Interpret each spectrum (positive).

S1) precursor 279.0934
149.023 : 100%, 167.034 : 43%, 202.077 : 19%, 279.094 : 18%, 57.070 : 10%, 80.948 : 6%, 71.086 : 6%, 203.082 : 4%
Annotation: Tentative composition C18H16OP+. This spectrum alone may not be enough to confirm it. Some main peaks are unassigned, so the spectrum may be mixed. The spectrum may be mixed. tR 1685 s. CE 21.

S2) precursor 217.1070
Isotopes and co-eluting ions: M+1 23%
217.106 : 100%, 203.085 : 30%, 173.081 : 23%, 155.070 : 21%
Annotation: Tentative composition C10H17O5+. This scan alone may not settle the call. tR 1697 s. CE 21.
Ranked candidates for C10H16O5 [M+H]+: 10% Lactone G (AA-DEG), O=C1CCCCC(=O)OCCOCCO1 | 90% none of these
Assigned peaks: 155.070: C8H11O3+ (C2H6O2 lost) | 173.081: C8H13O4+ (C2H4O lost) | 217.106: precursor

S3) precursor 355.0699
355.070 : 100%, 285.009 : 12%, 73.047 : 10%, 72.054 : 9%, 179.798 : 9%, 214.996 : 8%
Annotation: Reads as siloxane background ion. This scan alone may not settle the call. tR 1690 s. CE 21.

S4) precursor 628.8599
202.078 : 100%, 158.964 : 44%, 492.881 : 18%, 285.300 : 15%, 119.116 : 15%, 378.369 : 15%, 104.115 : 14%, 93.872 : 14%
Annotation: Reads as inorganic or metal-containing ion. This scan alone may not settle the call. tR 1683 s. CE 21.

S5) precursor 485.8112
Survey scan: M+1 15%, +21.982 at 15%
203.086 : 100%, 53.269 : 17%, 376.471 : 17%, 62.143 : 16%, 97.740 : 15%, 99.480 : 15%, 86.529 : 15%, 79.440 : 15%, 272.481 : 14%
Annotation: Reads as inorganic or metal-containing ion. This scan alone may not settle the call. tR 1691 s. CE 21.

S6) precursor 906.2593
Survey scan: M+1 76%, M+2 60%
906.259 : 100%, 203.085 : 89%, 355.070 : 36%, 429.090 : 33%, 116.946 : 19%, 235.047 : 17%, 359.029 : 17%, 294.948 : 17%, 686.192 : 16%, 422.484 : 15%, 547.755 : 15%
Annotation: Reads as siloxane background ion. tR 1689 s. CE 21.

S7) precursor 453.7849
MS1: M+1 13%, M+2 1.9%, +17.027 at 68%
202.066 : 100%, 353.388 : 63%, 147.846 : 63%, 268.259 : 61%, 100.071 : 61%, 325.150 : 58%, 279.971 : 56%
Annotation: Reads as inorganic or metal-containing ion. This scan alone may not settle the call. tR 1700 s. CE 21.

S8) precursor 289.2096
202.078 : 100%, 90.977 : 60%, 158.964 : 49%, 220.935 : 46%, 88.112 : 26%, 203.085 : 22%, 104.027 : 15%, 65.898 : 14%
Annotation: Reads as inorganic or metal-containing ion. This scan alone may not settle the call. The spectrum may be mixed. tR 1685 s. CE 21.

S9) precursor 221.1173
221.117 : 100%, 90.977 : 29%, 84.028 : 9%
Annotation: Tentative composition C13H17O3+. May be an in-source fragment. tR 1682 s. CE 21.

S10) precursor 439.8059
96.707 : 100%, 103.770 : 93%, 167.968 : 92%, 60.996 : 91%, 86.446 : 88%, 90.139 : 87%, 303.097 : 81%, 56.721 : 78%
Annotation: Reads as inorganic or metal-containing ion. This scan alone may not settle the call. tR 1701 s. CE 21.

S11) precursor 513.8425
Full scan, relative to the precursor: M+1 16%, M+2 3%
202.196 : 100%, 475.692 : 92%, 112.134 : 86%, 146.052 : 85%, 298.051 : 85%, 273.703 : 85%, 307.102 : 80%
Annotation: Reads as inorganic or metal-containing ion. This scan alone may not settle the call. tR 1690 s. CE 21.

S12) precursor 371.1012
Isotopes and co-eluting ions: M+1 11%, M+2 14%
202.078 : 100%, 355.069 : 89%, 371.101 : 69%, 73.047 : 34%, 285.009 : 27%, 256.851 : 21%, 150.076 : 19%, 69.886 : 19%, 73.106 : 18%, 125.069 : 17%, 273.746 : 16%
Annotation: Reads as siloxane background ion. This scan alone may not settle the call. tR 1704 s. CE 21.

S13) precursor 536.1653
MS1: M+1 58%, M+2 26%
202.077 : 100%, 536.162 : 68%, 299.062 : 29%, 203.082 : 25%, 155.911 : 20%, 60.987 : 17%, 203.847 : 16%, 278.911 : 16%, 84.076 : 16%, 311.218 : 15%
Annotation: Reads as siloxane background ion. This scan alone may not settle the call. tR 1685 s. CE 21.

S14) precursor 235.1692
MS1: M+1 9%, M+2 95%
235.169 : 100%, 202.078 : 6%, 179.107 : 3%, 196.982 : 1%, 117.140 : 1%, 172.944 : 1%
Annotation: Tentative composition C15H23O2+. tR 1684 s. CE 21.

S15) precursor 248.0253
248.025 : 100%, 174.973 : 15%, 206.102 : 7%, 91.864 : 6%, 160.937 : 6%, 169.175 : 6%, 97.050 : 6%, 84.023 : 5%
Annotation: Tentative composition C8H11ClN3O2S+. This scan alone may not settle the call. tR 1679 s. CE 21.

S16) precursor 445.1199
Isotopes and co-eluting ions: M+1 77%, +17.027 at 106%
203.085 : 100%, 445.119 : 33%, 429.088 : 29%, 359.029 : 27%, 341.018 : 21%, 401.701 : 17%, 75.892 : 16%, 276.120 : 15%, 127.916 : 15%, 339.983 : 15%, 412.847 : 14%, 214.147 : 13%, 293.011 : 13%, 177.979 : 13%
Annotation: Reads as siloxane background ion. tR 1687 s. CE 21.

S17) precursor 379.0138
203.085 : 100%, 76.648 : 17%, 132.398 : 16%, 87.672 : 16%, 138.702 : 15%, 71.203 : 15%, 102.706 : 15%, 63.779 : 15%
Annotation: Reads as inorganic or metal-containing ion. This scan alone may not settle the call. The spectrum may be mixed. tR 1691 s. CE 21.

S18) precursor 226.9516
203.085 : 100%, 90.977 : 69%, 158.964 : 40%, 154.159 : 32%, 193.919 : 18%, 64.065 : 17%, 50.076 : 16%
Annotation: Probably not a sample metabolite as such: salt cluster ion, C3HO4F3Na3+. This scan alone may not settle the call. The spectrum may be mixed. tR 1695 s. CE 21.

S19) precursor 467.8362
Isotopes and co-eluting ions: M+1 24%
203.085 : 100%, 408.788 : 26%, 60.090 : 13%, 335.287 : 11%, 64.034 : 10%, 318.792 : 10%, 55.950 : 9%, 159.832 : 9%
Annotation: Reads as inorganic or metal-containing ion. tR 1707 s. CE 21.

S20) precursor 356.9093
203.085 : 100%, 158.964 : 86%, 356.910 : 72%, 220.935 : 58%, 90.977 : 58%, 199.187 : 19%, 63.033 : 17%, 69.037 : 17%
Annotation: Reads as inorganic or metal-containing ion. tR 1692 s. CE 21.

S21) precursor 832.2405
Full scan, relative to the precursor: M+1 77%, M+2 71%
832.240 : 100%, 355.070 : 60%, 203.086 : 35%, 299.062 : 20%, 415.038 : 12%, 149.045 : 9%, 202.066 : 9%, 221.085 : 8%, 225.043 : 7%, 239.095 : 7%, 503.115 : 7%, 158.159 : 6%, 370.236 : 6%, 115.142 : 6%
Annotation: Reads as siloxane background ion. tR 1697 s. CE 21.

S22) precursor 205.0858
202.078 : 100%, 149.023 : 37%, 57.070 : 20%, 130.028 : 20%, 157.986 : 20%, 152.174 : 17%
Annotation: Tentative composition C12H13O3+. tR 1705 s. CE 21.

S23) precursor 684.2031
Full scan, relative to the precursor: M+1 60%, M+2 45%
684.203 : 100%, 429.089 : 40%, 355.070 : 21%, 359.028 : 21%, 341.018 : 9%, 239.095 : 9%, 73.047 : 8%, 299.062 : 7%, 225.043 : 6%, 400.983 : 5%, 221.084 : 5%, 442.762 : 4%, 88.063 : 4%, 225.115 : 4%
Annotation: Reads as siloxane background ion. tR 1686 s. CE 21.

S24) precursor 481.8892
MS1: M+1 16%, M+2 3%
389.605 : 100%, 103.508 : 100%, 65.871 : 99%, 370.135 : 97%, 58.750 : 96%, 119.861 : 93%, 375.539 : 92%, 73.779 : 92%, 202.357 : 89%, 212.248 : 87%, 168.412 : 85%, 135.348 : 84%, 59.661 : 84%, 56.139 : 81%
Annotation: Reads as inorganic or metal-containing ion. This scan alone may not settle the call. tR 1700 s. CE 21.

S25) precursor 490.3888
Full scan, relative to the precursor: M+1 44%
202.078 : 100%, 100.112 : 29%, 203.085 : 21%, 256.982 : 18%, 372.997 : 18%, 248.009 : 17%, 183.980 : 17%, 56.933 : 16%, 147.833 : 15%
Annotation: Tentative composition C30H52NO4+. tR 1685 s. CE 21.

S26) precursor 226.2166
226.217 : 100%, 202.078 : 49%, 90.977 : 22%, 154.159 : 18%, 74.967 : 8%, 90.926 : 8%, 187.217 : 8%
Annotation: Ion formula C14H28NO+; adduct and structure open. This scan alone may not settle the call. tR 1703 s. CE 21.

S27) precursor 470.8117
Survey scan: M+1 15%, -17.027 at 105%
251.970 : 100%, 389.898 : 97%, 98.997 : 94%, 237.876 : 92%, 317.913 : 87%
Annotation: Reads as inorganic or metal-containing ion. tR 1691 s. CE 21.

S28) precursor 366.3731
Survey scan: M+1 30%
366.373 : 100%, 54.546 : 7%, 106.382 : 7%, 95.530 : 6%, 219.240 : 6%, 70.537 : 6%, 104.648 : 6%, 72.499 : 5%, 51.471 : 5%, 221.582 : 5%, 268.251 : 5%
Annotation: Tentative composition C24H48NO+. This scan alone may not settle the call. tR 1689 s. CE 21.

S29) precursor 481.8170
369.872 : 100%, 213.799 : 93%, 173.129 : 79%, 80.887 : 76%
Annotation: Reads as inorganic or metal-containing ion. tR 1701 s. CE 21.

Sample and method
Organism or sample type: Homo sapiens; human cytomegalovirus
Mass spectrometer: Thermo Orbitrap Exploris 240
Method: positive mode, reversed phase C18
Time: 72 hours post infection
Dose: 100 ug/mL
Strain: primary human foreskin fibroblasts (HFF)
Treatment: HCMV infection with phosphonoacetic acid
Material: cultured primary fibroblast cells
Title: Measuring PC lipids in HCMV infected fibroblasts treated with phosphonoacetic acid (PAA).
